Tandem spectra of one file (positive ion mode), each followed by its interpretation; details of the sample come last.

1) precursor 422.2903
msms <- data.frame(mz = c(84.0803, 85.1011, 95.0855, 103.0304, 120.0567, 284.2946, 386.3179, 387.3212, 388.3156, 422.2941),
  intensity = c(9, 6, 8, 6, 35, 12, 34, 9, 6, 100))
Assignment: Low-mass fragments fit 95.0855 C7H11+, 85.1011 C6H13+, 84.0803 C5H10N+. Often a marker: 84.0803 (lysine or pipecolate immonium); isomers are possible. Retention 18.4 min.

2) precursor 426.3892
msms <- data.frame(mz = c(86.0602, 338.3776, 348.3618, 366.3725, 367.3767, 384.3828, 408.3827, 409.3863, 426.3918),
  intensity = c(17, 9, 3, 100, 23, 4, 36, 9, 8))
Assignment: C26H52NO3+; most likely C26H51NO3 as [M+H]+. No structure assigned. Retention 18.5 min.
Assigned peaks: 86.0602 C4H8NO+; 338.3776 C23H48N+ (C3H4O3 lost); 366.3725 C24H48NO+ (C2H4O2 lost); 384.3828 C24H50NO2+ (C2H2O lost); 408.3827 C26H50NO2+ (H2O lost); 426.3918 C26H52NO3+ (precursor)
Chance of each structure for C26H51NO3 [M+H]+: CCCCCCCCCCCCCCCCCCCCCC(=O)C(CO)NC(C)=O (in silico) 0.12; other 0.88

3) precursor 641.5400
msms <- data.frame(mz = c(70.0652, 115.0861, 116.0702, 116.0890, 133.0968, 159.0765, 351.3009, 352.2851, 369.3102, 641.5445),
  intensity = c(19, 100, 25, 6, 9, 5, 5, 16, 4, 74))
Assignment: C37H73N2O6+; most likely C37H72N2O6 as [M+H]+. No structure assigned. Retention 18.5 min.
Assigned peaks: 70.0652 C4H8N+; 115.0861 C5H11N2O+; 116.0702 C5H10NO2+; 133.0968 C5H13N2O2+; 159.0765 C6H11N2O3+; 351.3009 C21H39N2O2+; 352.2851 C21H38NO3+; 369.3102 C21H41N2O3+; 641.5445 C37H73N2O6+ (precursor)

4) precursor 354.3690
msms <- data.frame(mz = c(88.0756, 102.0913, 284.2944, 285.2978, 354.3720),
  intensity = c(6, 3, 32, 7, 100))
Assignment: C23H48NO+; most likely C23H47NO as [M+H]+. No structure assigned. Likely class: Fatty Acyls. Retention 18.6 min.
Assigned peaks: 88.0756 C4H10NO+; 102.0913 C5H12NO+; 284.2944 C18H38NO+ (C5H10 lost); 354.3720 C23H48NO+ (precursor)
Chance of each structure for C23H47NO [M+H]+: amylamine-C18:0, CCCCCCCCCCCCCCCCCC(=O)NCCCCC 0.23; N-(3-methylbutyl)octadecanamide, CCCCCCCCCCCCCCCCCC(=O)NCCC(C)C 0.13; CCCCCCCCCCCCCCCCCC(=O)NCC(C)CC (in silico) 0.09; other 0.55

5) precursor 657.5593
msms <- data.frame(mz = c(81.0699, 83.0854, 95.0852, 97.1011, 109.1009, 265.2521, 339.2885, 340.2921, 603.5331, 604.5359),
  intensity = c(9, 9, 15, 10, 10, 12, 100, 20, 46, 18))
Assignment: Ion formula probably C39H77O7+. Retention 18.9 min.
Assigned peaks: 81.0699 C6H9+; 83.0854 C6H11+; 95.0852 C7H11+; 97.1011 C7H13+; 109.1009 C8H13+; 265.2521 C18H33O+; 339.2885 C21H39O3+; 603.5331 C39H71O4+ (3 H2O lost)

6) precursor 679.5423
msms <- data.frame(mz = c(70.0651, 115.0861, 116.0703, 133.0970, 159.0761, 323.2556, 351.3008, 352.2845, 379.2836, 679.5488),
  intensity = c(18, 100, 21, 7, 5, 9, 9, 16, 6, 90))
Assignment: Low-mass fragments fit 116.0703 C5H10NO2+, 115.0861 C5H11N2O+, 70.0651 C4H8N+. Often a marker: 70.0651 (proline immonium); isomers are possible. Formula candidates: C43H71N2O4+ 0.10. Retention 18.9 min.

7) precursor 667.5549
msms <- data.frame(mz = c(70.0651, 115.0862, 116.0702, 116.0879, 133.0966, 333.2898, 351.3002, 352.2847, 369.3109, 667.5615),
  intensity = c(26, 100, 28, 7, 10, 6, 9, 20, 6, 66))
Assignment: C39H75N2O6+; most likely C39H74N2O6 as [M+H]+. No structure assigned. Retention 19.0 min.
Assigned peaks: 70.0651 C4H8N+; 115.0862 C5H11N2O+; 116.0702 C5H10NO2+; 133.0966 C5H13N2O2+; 333.2898 C21H37N2O+; 351.3002 C21H39N2O2+; 352.2847 C21H38NO3+; 369.3109 C21H41N2O3+; 667.5615 C39H75N2O6+ (precursor)
Chance of each structure for C39H74N2O6 [M+H]+: CCCCCCC=CCCCCCCCC(O)CC(=O)OC(CCCCCCCCCCCCC)CC(=O)NC(CCCN)C(=O)O (in silico) 0.11; other 0.89

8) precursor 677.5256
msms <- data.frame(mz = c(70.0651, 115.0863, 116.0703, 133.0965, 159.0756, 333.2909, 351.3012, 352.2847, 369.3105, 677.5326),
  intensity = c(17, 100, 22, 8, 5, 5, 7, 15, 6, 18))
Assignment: Low-mass fragments fit 116.0703 C5H10NO2+, 115.0863 C5H11N2O+, 70.0651 C4H8N+. Often a marker: 70.0651 (proline immonium); isomers are possible. Retention 19.1 min.

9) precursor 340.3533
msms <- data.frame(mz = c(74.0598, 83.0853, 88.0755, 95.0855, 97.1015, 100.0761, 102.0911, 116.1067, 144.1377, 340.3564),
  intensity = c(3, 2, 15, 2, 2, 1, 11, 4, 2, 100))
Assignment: Tentatively Docosanamide, CCCCCCCCCCCCCCCCCCCCCC(N)=O or a related isomer (C22H45NO, [M+H]+). Retention 19.1 min.
Assigned peaks: 74.0598 C3H8NO+; 83.0853 C6H11+; 88.0755 C4H10NO+; 95.0855 C7H11+; 97.1015 C7H13+; 100.0761 C5H10NO+; 102.0911 C5H12NO+; 116.1067 C6H14NO+; 144.1377 C8H18NO+; 340.3564 C22H46NO+ (precursor)
Chance of each structure for C22H45NO [M+H]+: Docosanamide, CCCCCCCCCCCCCCCCCCCCCC(N)=O 0.68; other 0.32

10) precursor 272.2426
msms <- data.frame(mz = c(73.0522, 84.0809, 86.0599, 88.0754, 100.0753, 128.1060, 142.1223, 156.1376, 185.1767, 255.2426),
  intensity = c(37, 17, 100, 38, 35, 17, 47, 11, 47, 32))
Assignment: Low-mass fragments fit 84.0809 C5H10N+. Often a marker: 84.0809 (lysine or pipecolate immonium); isomers are possible. Retention 19.1 min.

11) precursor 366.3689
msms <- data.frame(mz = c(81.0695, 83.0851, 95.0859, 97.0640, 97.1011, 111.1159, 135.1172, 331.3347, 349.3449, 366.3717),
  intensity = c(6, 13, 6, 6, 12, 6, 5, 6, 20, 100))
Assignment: A weak lead: FA 24:1 amide, C24H47NO, [M+H]+. Retention 19.1 min.
Assigned peaks: 81.0695 C6H9+; 83.0851 C6H11+; 95.0859 C7H11+; 97.0640 C6H9O+; 97.1011 C7H13+; 111.1159 C8H15+; 135.1172 C10H15+; 331.3347 C24H43+ (H2O + NH3 lost); 349.3449 C24H45O+ (NH3 lost); 366.3717 C24H48NO+ (precursor)

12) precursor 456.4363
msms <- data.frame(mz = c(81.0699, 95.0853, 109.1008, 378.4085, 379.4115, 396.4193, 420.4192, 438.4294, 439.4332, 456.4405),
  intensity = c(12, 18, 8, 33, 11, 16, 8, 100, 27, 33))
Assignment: Probably Cer 28:0;O2, C28H57NO3, as [M+H]+. Retention 19.2 min.
Assigned peaks: 81.0699 C6H9+; 95.0853 C7H11+; 109.1008 C8H13+; 378.4085 C26H52N+ (C2H6O3 lost); 396.4193 C26H54NO+ (C2H4O2 lost); 420.4192 C28H54NO+ (2 H2O lost); 438.4294 C28H56NO2+ (H2O lost); 456.4405 C28H58NO3+ (precursor)

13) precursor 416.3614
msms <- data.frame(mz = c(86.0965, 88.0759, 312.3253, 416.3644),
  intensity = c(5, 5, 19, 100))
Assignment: C25H51ClNO+; most likely C25H50ClNO as [M+H]+. No structure assigned. This scan alone may not settle the call. Retention 19.2 min.
Assigned peaks: 86.0965 C5H12N+; 88.0759 C4H10NO+; 312.3253 C20H42NO+; 416.3644 C25H51ClNO+ (precursor)
Chance of each structure for C25H50ClNO [M+H]+: CCCCCCCCCCCCCCCCCCCC(=O)NCCCCCCl (in silico) 0.17; other 0.83

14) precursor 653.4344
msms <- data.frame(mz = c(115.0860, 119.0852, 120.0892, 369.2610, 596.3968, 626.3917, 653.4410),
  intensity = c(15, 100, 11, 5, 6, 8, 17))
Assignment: Ion formula probably C40H61O7+. This ion alone may not settle the call. Retention 19.4 min.
Assigned peaks: 119.0852 C9H11+; 369.2610 C21H37O5+; 653.4410 C40H61O7+ (precursor)

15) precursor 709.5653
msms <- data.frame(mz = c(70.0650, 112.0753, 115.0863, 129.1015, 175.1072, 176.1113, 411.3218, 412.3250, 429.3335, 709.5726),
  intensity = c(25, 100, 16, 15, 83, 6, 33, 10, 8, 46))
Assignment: Low-mass fragments fit 115.0863 C5H11N2O+, 70.0650 C4H8N+. Often a marker: 70.0650 (proline immonium); isomers are possible. Retention 19.6 min.

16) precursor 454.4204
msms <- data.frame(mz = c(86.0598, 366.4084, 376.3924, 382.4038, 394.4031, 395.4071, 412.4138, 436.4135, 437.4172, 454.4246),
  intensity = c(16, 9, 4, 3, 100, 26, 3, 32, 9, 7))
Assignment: C28H56NO3+; most likely C28H55NO3 as [M+H]+. No structure assigned. Retention 19.6 min.
Assigned peaks: 86.0598 C4H8NO+; 366.4084 C25H52N+ (C3H4O3 lost); 376.3924 C26H50N+ (C2H6O3 lost); 394.4031 C26H52NO+ (C2H4O2 lost); 436.4135 C28H54NO2+ (H2O lost); 454.4246 C28H56NO3+ (precursor)
Chance of each structure for C28H55NO3 [M+H]+: CCCCCCCCCCCCCCCCCCCCCCCC(=O)C(CO)NC(C)=O (in silico) 0.12; other 0.88

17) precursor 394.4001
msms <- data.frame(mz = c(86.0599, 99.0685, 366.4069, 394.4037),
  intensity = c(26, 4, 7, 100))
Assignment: C26H52NO+; most likely C26H51NO as [M+H]+. No structure assigned. Retention 19.7 min.
Assigned peaks: 86.0599 C4H8NO+; 366.4069 C25H52N+ (CO lost); 394.4037 C26H52NO+ (precursor)
Chance of each structure for C26H51NO [M+H]+: 1-docosylpyrrolidin-2-one, CCCCCCCCCCCCCCCCCCCCCCN1CCCC1=O 0.48; other 0.52

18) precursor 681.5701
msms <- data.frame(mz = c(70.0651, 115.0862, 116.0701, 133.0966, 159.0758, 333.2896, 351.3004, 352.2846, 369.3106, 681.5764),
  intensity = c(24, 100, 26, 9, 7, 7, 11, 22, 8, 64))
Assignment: Tentatively CCCCCCCCCCCCCC(CC(=O)NC(CCCN)C(=O)O)OC(=O)CC(O)CCCCCCCC1CC1CCCCCC or a related isomer (C40H76N2O6, [M+H]+). Retention 19.8 min.
Assigned peaks: 70.0651 C4H8N+; 115.0862 C5H11N2O+; 116.0701 C5H10NO2+; 133.0966 C5H13N2O2+; 159.0758 C6H11N2O3+; 333.2896 C21H37N2O+; 351.3004 C21H39N2O2+; 352.2846 C21H38NO3+; 369.3106 C21H41N2O3+; 681.5764 C40H77N2O6+ (precursor)
Chance of each structure for C40H76N2O6 [M+H]+: CCCCCCCCCCCCCC(CC(=O)NC(CCCN)C(=O)O)OC(=O)C(O)CCCCCCCCC1CC1CCCCCC 0.30; CCCCCCCCCCCCCC(CC(=O)NC(CCCN)C(=O)O)OC(=O)CC(O)CCCCCCCC1CC1CCCCCC 0.30; other 0.40

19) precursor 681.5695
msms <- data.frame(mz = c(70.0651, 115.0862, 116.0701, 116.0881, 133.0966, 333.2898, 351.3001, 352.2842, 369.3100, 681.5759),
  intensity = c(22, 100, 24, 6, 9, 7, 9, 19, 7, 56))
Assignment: Tentatively CCCCCCCCCCCCCC(CC(=O)NC(CCCN)C(=O)O)OC(=O)CC(O)CCCCCCCC1CC1CCCCCC or a related isomer (C40H76N2O6, [M+H]+). Likely class: Carboxylic acids and derivatives. Retention 20.3 min.
Assigned peaks: 70.0651 C4H8N+; 115.0862 C5H11N2O+; 116.0701 C5H10NO2+; 133.0966 C5H13N2O2+; 333.2898 C21H37N2O+; 351.3001 C21H39N2O2+; 352.2842 C21H38NO3+; 369.3100 C21H41N2O3+; 681.5759 C40H77N2O6+ (precursor)
Chance of each structure for C40H76N2O6 [M+H]+: CCCCCCCCCCCCCC(CC(=O)NC(CCCN)C(=O)O)OC(=O)C(O)CCCCCCCCC1CC1CCCCCC 0.30; CCCCCCCCCCCCCC(CC(=O)NC(CCCN)C(=O)O)OC(=O)CC(O)CCCCCCCC1CC1CCCCCC 0.30; other 0.40

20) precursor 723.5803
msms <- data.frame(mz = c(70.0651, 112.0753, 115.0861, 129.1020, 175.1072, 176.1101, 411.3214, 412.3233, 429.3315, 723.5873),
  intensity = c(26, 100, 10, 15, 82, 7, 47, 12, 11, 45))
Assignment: Ion formula probably C42H79N2O7+. Retention 20.3 min.
Assigned peaks: 70.0651 C4H8N+; 112.0753 C6H10NO+; 115.0861 C5H11N2O+; 129.1020 C6H13N2O+; 175.1072 C7H15N2O3+; 411.3214 C23H43N2O4+; 429.3315 C23H45N2O5+; 723.5873 C42H79N2O7+ (precursor)

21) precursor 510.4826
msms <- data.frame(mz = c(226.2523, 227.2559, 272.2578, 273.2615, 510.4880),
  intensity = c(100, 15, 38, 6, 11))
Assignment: Likely 2-(hexadecanoylamino)hexadecanoic acid, CCCCCCCCCCCCCCCC(=O)NC(CCCCCCCCCCCCCC)C(=O)O or a close isomer (C32H63NO3, [M+H]+). Retention 21.2 min.
Assigned peaks: 226.2523 C15H32N+; 272.2578 C16H34NO2+; 510.4880 C32H64NO3+ (precursor)
Chance of each structure for C32H63NO3 [M+H]+: 2-(hexadecanoylamino)hexadecanoic acid, CCCCCCCCCCCCCCCC(=O)NC(CCCCCCCCCCCCCC)C(=O)O 0.79; other 0.21

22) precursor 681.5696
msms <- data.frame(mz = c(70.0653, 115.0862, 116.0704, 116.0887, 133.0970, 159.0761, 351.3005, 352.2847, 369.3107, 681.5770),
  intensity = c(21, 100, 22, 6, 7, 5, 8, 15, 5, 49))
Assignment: Tentatively CCCCCCCCCCCCCC(CC(=O)NC(CCCN)C(=O)O)OC(=O)CC(O)CCCCCCCC1CC1CCCCCC or a related isomer (C40H76N2O6, [M+H]+). Retention 21.3 min.
Assigned peaks: 70.0653 C4H8N+; 115.0862 C5H11N2O+; 116.0704 C5H10NO2+; 133.0970 C5H13N2O2+; 159.0761 C6H11N2O3+; 351.3005 C21H39N2O2+; 352.2847 C21H38NO3+; 369.3107 C21H41N2O3+; 681.5770 C40H77N2O6+ (precursor)
Chance of each structure for C40H76N2O6 [M+H]+: CCCCCCCCCCCCCC(CC(=O)NC(CCCN)C(=O)O)OC(=O)C(O)CCCCCCCCC1CC1CCCCCC 0.30; CCCCCCCCCCCCCC(CC(=O)NC(CCCN)C(=O)O)OC(=O)CC(O)CCCCCCCC1CC1CCCCCC 0.30; other 0.40

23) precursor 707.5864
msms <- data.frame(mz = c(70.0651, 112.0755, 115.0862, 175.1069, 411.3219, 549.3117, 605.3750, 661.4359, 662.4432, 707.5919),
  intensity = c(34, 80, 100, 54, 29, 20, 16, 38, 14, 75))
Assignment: Ion formula probably C42H79N2O6+. This scan alone may not settle the call. Retention 21.7 min.
Assigned peaks: 70.0651 C4H8N+; 112.0755 C6H10NO+; 115.0862 C5H11N2O+; 175.1069 C7H15N2O3+; 411.3219 C23H43N2O4+; 707.5919 C42H79N2O6+ (precursor)

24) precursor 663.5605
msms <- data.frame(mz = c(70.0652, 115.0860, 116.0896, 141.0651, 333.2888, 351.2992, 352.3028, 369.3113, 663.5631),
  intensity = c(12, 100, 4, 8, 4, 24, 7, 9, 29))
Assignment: Tentatively CCCCCCC=CCC=CCCCCCCCCCC(=O)OC(CCCCCC)CCCCCCC(=O)NC(CCCN)C(=O)O or a related isomer (C40H74N2O5, [M+H]+). This scan alone may not settle the call. Retention 21.8 min.
Assigned peaks: 70.0652 C4H8N+; 115.0860 C5H11N2O+; 141.0651 C6H9N2O2+; 333.2888 C21H37N2O+; 351.2992 C21H39N2O2+; 369.3113 C21H41N2O3+; 663.5631 C40H75N2O5+ (precursor)

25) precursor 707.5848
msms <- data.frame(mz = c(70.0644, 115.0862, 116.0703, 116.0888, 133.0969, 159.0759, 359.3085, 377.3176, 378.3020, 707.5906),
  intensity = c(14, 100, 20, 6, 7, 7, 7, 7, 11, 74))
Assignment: C42H79N2O6+; most likely C42H78N2O6 as [M+H]+. No structure assigned. Retention 22.1 min.
Assigned peaks: 70.0644 C4H8N+; 115.0862 C5H11N2O+; 116.0703 C5H10NO2+; 133.0969 C5H13N2O2+; 159.0759 C6H11N2O3+; 359.3085 C23H39N2O+; 378.3020 C23H40NO3+; 707.5906 C42H79N2O6+ (precursor)

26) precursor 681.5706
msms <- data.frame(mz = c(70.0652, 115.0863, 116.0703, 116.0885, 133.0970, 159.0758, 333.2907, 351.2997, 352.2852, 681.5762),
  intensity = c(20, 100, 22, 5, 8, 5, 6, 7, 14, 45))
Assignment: Tentatively CCCCCCCCCCCCCC(CC(=O)NC(CCCN)C(=O)O)OC(=O)CC(O)CCCCCCCC1CC1CCCCCC or a related isomer (C40H76N2O6, [M+H]+). Retention 22.3 min.
Assigned peaks: 70.0652 C4H8N+; 115.0863 C5H11N2O+; 116.0703 C5H10NO2+; 133.0970 C5H13N2O2+; 159.0758 C6H11N2O3+; 333.2907 C21H37N2O+; 351.2997 C21H39N2O2+; 352.2852 C21H38NO3+; 681.5762 C40H77N2O6+ (precursor)
Chance of each structure for C40H76N2O6 [M+H]+: CCCCCCCCCCCCCC(CC(=O)NC(CCCN)C(=O)O)OC(=O)C(O)CCCCCCCCC1CC1CCCCCC 0.30; CCCCCCCCCCCCCC(CC(=O)NC(CCCN)C(=O)O)OC(=O)CC(O)CCCCCCCC1CC1CCCCCC 0.30; other 0.40

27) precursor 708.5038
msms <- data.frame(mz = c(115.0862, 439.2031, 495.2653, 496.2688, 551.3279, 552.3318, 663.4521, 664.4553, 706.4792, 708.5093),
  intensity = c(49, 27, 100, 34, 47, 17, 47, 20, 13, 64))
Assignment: Low-mass fragments fit 115.0862 C5H11N2O+. Retention 22.4 min.

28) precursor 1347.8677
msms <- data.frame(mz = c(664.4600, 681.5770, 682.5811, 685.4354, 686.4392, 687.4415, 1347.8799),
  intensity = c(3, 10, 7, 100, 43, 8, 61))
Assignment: Ion formula probably C84H126NaO8P2+. This ion alone may not settle the call. Some main peaks are unassigned, so the spectrum may be mixed. Retention 22.7 min.

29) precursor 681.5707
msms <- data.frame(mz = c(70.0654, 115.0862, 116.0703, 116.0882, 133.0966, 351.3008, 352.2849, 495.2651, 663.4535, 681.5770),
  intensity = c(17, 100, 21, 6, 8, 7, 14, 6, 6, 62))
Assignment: Tentatively CCCCCCCCCCCCCC(CC(=O)NC(CCCN)C(=O)O)OC(=O)CC(O)CCCCCCCC1CC1CCCCCC or a related isomer (C40H76N2O6, [M+H]+). Retention 22.8 min.
Assigned peaks: 70.0654 C4H8N+; 115.0862 C5H11N2O+; 116.0703 C5H10NO2+; 133.0966 C5H13N2O2+; 351.3008 C21H39N2O2+; 352.2849 C21H38NO3+; 681.5770 C40H77N2O6+ (precursor)
Chance of each structure for C40H76N2O6 [M+H]+: CCCCCCCCCCCCCC(CC(=O)NC(CCCN)C(=O)O)OC(=O)C(O)CCCCCCCCC1CC1CCCCCC 0.30; CCCCCCCCCCCCCC(CC(=O)NC(CCCN)C(=O)O)OC(=O)CC(O)CCCCCCCC1CC1CCCCCC 0.30; other 0.40

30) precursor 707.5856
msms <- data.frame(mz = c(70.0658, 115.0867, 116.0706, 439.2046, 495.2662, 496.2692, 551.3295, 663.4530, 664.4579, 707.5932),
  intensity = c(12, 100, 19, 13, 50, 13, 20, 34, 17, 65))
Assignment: Ion formula probably C42H79N2O6+. Retention 22.8 min.

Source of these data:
Species: Burkholderia
Instrument: impact
Time: 48 h
Medium: LB
Extract: ethyl acetate
Strain: Burkholderia cenocepacia K56-2
Data set: Burkholderia trimethoprim LB
